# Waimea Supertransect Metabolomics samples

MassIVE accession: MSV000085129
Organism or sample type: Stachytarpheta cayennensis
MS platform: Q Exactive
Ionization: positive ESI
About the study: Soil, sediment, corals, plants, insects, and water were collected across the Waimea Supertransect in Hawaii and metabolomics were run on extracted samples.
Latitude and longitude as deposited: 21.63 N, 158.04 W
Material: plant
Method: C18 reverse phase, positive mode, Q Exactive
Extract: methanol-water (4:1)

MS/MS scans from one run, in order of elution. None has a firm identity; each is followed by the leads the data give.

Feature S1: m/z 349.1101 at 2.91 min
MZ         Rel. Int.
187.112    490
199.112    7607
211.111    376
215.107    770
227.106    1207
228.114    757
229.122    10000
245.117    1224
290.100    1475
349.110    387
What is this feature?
Tentative formulas, best first: C18H21O5S+, score 0.48. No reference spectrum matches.

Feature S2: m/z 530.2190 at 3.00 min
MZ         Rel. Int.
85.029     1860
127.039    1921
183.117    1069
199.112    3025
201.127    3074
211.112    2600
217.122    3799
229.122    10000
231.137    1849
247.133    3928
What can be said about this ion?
Tentative formulas, best first: C19H36N3O14+, score 0.58. Top candidate: [M+H]+ of C19H35N3O14. If C19H36N3O14+: main product ions: 247.133 C15H19O3+, 231.137 C15H19O2+, 229.122 C15H17O2+, 217.122 C14H17O2+, 211.112 C15H15O+, 201.127 C14H17O+, 199.112 C14H15O+, 183.117 C14H15+, 127.039 C6H7O3+, 85.029 C4H5O2+. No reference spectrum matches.

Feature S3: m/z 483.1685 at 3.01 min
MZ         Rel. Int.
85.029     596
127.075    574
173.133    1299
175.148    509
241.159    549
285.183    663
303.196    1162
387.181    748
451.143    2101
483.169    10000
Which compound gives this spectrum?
Mass differences fit CH4O to 451.143. Low-mass fragments fit 173.133 C13H17+, 127.075 C7H11O2+, 85.029 C4H5O2+. Formula: undetermined. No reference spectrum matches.

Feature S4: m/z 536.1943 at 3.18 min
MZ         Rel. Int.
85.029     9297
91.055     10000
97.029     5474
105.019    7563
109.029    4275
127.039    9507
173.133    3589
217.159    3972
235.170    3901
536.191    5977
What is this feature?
Tentative formulas, best first: C26H34NO9S+, score 0.51; C20H35NNaO14+, score 0.39. If C26H34NO9S+: fragments: 235.170 C15H23O2+, 217.159 C15H21O+, 173.133 C13H17+, 127.039 C6H7O3+, 109.029 C6H5O2+, 105.019 C3H5O4+, 97.029 C5H5O2+, 91.055 C7H7+, 85.029 C4H5O2+. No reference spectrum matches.

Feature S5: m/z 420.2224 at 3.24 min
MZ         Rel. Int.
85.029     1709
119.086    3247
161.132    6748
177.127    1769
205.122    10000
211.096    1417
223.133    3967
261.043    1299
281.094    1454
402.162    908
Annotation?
Ion C19H34NO9+, likely [M+NH4]+ of C19H30O9; structure open. Confidence 0.87.
Peak formulas, by exact mass: 223.133 C13H19O3+; 211.096 C11H15O4+; 205.122 C13H17O2+; 177.127 C12H17O+; 161.132 C12H17+; 119.086 C9H11+; 85.029 C4H5O2+

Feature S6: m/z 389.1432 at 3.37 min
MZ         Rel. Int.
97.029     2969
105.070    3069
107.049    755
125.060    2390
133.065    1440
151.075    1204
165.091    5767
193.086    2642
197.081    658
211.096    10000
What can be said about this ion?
Ion C17H25O10+, likely [M+H]+ of C17H24O10; structure open. Confidence 0.86.
Peak formulas, by exact mass: 211.096 C11H15O4+; 197.081 C10H13O4+; 193.086 C11H13O3+; 165.091 C10H13O2+; 151.075 C9H11O2+; 133.065 C9H9O+; 125.060 C7H9O2+; 107.049 C7H7O+; 105.070 C8H9+; 97.029 C5H5O2+

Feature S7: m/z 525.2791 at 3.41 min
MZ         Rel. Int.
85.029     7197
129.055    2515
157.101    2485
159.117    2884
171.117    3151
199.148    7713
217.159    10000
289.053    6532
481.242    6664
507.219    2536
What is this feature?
Low-mass fragments fit 171.117 C13H15+, 159.117 C12H15+, 157.101 C12H13+, 129.055 C6H9O3+, 85.029 C4H5O2+. Formula: undetermined. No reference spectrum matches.

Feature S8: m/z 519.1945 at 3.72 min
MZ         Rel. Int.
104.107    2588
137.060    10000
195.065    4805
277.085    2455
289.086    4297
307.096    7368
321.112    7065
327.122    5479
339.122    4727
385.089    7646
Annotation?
Low-mass fragments fit 104.107 C5H14NO+. Commonly read as 104.107 (choline), though other structures fit. Tentative formulas, best first: C29H31N2O5S+, score 0.46. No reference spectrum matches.

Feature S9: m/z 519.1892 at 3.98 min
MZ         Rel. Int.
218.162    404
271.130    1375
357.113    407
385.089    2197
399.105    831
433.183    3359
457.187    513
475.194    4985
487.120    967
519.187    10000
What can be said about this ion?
Formula: undetermined. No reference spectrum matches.

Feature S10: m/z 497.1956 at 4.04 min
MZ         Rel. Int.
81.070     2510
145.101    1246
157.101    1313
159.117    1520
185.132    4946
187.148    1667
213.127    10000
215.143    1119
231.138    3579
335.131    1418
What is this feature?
Tentative formulas, best first: C31H29O6+, score 0.77; C19H33N2O13+, score 0.15. If C31H29O6+: main product ions: 231.138 C15H19O2+, 215.143 C15H19O+, 213.127 C15H17O+, 187.148 C14H19+, 185.132 C14H17+, 159.117 C12H15+, 157.101 C12H13+, 145.101 C11H13+, 81.070 C6H9+. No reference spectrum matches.

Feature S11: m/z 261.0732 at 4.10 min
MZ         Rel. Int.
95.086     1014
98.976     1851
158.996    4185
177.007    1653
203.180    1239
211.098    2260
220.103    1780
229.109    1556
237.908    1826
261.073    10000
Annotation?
Best ion formula, uncertain: C12H14NaO5+. This scan alone may not settle the call. Some main peaks are unassigned, so the spectrum may be mixed.

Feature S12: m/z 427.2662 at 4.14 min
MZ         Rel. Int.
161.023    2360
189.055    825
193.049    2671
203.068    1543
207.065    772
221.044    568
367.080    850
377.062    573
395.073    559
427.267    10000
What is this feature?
Tentative formulas, best first: C21H40NaO7+, score 0.10. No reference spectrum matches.

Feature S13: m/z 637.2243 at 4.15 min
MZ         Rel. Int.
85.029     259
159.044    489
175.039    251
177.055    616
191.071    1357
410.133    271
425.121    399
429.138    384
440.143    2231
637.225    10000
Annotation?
Best ion formula, uncertain: C32H38NaO12+. Confidence 0.68.
Peak formulas, by exact mass: 637.225 precursor; 429.138 C17H26NaO11+; 425.121 C21H22NaO8+; 410.133 C21H23NaO7+•; 191.071 C11H11O3+; 177.055 C10H9O3+; 175.039 C10H7O3+; 159.044 C10H7O2+; 85.029 C4H5O2+

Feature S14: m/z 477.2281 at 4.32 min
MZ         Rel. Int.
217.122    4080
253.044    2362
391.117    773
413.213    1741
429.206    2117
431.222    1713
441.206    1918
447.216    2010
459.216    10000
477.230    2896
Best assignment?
Mass differences fit CH2O2 + H2O to 413.213. Tentative formulas, best first: C29H33O6+, score 0.65. If C29H33O6+: assigned ions: 459.216 C29H31O5+, 447.216 C28H31O5+, 441.206 C29H29O4+, 431.222 C28H31O4+, 429.206 C28H29O4+, 391.117 C23H19O6+, 217.122 C14H17O2+. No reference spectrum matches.

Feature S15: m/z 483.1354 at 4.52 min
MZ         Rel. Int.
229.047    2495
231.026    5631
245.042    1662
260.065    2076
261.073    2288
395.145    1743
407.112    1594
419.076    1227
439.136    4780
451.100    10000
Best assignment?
Formula: undetermined. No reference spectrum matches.

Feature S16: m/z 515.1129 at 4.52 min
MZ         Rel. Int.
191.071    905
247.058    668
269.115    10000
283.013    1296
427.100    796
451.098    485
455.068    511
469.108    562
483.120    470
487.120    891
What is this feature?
Formula: undetermined. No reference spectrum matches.

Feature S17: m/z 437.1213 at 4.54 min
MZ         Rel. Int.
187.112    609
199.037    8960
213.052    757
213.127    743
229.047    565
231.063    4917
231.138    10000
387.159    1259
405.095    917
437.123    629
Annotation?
Ion C22H22NaO8+, likely [M+Na]+ of C22H22O8; structure open. Confidence 0.78.
Peak formulas, by exact mass: 437.123 precursor; 405.095 C21H18NaO7+ (loss of CH4O); 231.138 C15H19O2+; 231.063 C11H12NaO4+; 229.047 C11H10NaO4+; 213.127 C15H17O+; 213.052 C11H10NaO3+; 199.037 C10H8NaO3+; 187.112 C13H15O+

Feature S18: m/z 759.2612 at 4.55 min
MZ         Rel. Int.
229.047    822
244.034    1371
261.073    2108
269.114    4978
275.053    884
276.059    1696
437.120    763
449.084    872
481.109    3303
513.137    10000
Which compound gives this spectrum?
Formula: undetermined. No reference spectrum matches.

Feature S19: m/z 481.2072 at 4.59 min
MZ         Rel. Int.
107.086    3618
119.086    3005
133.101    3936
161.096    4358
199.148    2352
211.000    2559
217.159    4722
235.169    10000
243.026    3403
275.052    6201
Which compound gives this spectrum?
Best ion formula, uncertain: C24H33O10+. Confidence 0.69.
Peak formulas, by exact mass: 235.169 C15H23O2+; 217.159 C15H21O+; 199.148 C15H19+; 161.096 C11H13O+; 133.101 C10H13+; 119.086 C9H11+; 107.086 C8H11+

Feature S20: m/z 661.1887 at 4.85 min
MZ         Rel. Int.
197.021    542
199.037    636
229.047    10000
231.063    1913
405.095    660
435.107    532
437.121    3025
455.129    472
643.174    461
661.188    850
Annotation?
Best ion formula, uncertain: C33H34NaO13+. Another ion of the same compound would help confirm this. Confidence 0.51.
Peak formulas, by exact mass: 661.188 precursor; 455.129 C31H19O4+; 437.121 C22H22NaO8+; 405.095 C21H18NaO7+; 231.063 C11H12NaO4+; 229.047 C11H10NaO4+; 199.037 C10H8NaO3+; 197.021 C10H6NaO3+

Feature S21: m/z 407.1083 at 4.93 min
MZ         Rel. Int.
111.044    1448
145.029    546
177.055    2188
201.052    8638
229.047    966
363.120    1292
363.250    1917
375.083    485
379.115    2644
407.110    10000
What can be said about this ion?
Best ion formula, uncertain: C21H20NaO7+. Another ion of the same compound would help confirm this. Confidence 0.74.
Peak formulas, by exact mass: 407.110 precursor; 379.115 C20H20NaO6+ (loss of CO); 375.083 C20H16NaO6+ (loss of CH4O); 363.120 C20H20NaO5+ (loss of CO2); 229.047 C11H10NaO4+; 201.052 C10H10NaO3+; 177.055 C10H9O3+; 145.029 C9H5O2+; 111.044 C6H7O2+

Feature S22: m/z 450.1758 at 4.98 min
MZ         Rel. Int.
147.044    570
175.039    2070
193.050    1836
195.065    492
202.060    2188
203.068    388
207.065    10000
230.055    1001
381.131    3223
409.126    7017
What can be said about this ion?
Best ion formula, uncertain: C22H28NO9+. Another ion of the same compound would help confirm this. Confidence 0.71.
Peak formulas, by exact mass: 207.065 C11H11O4+; 195.065 C10H11O4+; 193.050 C10H9O4+; 175.039 C10H7O3+; 147.044 C9H7O2+

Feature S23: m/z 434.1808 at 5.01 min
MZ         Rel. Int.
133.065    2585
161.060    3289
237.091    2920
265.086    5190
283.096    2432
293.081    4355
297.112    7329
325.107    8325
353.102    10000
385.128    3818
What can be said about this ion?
Ion C22H28NO8+, likely [M+NH4]+ of C22H24O8; structure open. Confidence 0.79.
Chance of each structure for C22H24O8 [M+NH4]+: COC(=O)CCc1cc(OC)c2c(c1)C(C(=O)OC)C(c1ccc(O)c(OC)c1)O2 0.21; not listed 0.79
Peak formulas, by exact mass: 385.128 C21H21O7+ (loss of CH7NO); 353.102 C20H17O6+ (loss of C2H11NO2); 325.107 C19H17O5+; 297.112 C18H17O4+; 283.096 C17H15O4+; 237.091 C16H13O2+; 161.060 C10H9O2+; 133.065 C9H9O+

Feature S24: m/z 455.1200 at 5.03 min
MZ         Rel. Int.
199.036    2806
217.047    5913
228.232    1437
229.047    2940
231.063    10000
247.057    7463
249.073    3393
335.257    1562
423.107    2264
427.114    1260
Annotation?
Formula: undetermined. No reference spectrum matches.

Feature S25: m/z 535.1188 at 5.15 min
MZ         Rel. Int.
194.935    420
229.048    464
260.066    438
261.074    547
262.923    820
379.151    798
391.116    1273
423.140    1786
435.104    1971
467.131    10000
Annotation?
Tentative formulas, best first: C19H29NaO14P+, score 0.46. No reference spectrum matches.

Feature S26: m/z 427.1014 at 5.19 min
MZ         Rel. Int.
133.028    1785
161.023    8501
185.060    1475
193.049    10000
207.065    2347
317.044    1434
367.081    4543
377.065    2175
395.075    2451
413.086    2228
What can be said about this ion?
Mass differences fit CH4O to 395.075, C2H4O2 to 367.081. Tentative formulas, best first: C22H19O9+, score 0.72; C14H23N2O11S+, score 0.19. If C22H19O9+: main product ions: 413.086 C21H17O9+, 395.075 C21H15O8+, 377.065 C21H13O7+, 367.081 C20H15O7+, 207.065 C11H11O4+, 193.049 C10H9O4+, 185.060 C12H9O2+, 161.023 C9H5O3+, 133.028 C8H5O2+. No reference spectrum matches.

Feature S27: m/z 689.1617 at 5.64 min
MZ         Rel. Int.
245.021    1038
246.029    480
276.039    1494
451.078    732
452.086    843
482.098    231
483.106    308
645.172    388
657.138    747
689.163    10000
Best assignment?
Mass differences fit CH4O to 657.138, CO2 to 645.172. Formula: undetermined. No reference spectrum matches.

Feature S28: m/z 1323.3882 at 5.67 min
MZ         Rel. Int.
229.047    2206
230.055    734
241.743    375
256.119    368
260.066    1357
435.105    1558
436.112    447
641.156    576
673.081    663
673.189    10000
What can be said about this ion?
Best ion formula, uncertain: C68H68NaO26+. Some main peaks are unassigned, so the spectrum may be mixed.

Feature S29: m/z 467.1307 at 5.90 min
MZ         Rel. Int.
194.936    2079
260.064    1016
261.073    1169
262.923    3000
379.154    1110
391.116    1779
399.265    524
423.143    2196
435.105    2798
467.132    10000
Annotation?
Ion C23H24NaO9+, likely [M+Na]+ of C23H24O9; structure open. Confidence 0.93.
Peak formulas, by exact mass: 467.132 precursor; 435.105 C22H20NaO8+ (loss of CH4O); 423.143 C22H24NaO7+ (loss of CO2); 391.116 C21H20NaO6+ (loss of C2H4O3); 261.073 C12H14NaO5+

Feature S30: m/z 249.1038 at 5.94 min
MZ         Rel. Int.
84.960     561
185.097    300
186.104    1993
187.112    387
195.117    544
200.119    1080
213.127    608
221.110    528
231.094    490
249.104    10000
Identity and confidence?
Best ion formula, uncertain: C15H18ClO+. Confidence 0.70.
Chance of each structure for C15H19ClO2 [M+H-H2O]+: Cc1cc2c(c(C)c1CCCl)C(=O)C(C)(C)C2O 0.21; Pterosin K, Cc1cc2c(c(C)c1CCCl)C(=O)C(C)(CO)C2 0.09; not listed 0.70
Peak formulas, by exact mass: 249.104 precursor; 231.094 C15H16Cl+ (loss of H2O); 221.110 C14H18Cl+ (loss of CO); 213.127 C15H17O+ (loss of HCl); 200.119 C14H16O+•; 195.117 C15H15+ (loss of H3ClO); 187.112 C13H15O+ (loss of C2H3Cl); 186.104 C13H14O+•; 185.097 C13H13O+ (loss of C2H5Cl)
